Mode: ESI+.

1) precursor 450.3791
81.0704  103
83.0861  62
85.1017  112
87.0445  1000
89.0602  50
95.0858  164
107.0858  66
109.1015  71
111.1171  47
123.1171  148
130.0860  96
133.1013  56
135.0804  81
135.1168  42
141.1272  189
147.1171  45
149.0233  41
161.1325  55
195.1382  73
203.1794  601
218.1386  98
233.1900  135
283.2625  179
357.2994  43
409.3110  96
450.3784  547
Best ion formula, uncertain: C24H52NO6+. This ion alone may not settle the call. Confidence 0.55. Retention time: 7.2 min.

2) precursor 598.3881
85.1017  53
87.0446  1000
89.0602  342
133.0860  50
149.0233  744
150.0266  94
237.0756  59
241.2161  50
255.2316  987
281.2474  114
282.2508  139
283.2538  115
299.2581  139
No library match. No confident formula. By mass alone: 89.0602 C4H9O2+, 87.0446 C4H7O2+, 85.1017 C6H13+. Retention time: 7.2 min.

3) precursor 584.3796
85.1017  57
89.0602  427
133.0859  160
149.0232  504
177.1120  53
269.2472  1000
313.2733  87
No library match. No confident formula. By mass alone: 133.0859 C6H13O3+, 89.0602 C4H9O2+, 85.1017 C6H13+. Retention time: 7.3 min.

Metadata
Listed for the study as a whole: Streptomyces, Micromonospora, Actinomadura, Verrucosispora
Instrument: Q Exactive
Material: bacterial culture crude extract
Medium: medium A1
Strain: PTE-006
Time: 7 days
Extract: ethyl acetate
Method: Q Exactive, C18, positive mode
Dataset: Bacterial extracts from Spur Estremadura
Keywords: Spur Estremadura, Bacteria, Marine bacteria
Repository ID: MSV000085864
